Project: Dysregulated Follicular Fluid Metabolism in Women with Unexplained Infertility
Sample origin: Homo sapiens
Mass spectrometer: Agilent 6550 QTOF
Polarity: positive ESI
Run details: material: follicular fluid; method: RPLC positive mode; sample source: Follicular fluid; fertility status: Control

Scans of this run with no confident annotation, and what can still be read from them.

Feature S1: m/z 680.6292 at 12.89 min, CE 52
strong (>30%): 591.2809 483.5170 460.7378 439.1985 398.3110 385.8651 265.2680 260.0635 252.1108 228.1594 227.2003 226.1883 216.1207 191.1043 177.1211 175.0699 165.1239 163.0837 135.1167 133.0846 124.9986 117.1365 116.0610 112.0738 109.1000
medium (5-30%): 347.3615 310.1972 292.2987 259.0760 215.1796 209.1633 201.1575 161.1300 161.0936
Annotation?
Low-mass fragments fit 135.1167 C10H15+, 109.1000 C8H13+.

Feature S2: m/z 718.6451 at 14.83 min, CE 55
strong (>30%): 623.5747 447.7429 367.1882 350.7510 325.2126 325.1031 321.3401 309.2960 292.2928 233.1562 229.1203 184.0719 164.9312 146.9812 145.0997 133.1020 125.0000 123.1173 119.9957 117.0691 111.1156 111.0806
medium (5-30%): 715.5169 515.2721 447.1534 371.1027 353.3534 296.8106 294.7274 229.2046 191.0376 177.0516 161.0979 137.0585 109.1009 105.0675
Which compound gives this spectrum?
Low-mass fragments fit 145.0997 C11H13+, 117.0691 C9H9+, 111.1156 C8H15+, 111.0806 C7H11O+, 109.1009 C8H13+.

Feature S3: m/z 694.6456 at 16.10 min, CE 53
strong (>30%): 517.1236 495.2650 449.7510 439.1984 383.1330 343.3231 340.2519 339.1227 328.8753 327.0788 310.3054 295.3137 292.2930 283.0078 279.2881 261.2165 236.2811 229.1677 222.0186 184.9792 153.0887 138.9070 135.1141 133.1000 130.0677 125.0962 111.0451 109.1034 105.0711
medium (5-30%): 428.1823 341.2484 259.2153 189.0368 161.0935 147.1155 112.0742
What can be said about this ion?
Low-mass fragments fit 147.1155 C11H15+, 133.1000 C10H13+.

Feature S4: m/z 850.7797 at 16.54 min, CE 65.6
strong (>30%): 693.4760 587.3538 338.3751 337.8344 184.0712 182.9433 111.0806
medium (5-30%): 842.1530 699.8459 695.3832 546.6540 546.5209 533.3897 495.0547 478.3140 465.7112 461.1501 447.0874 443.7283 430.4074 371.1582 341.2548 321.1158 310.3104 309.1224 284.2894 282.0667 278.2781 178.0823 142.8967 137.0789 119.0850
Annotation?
Low-mass fragments fit 119.0850 C9H11+, 111.0806 C7H11O+.
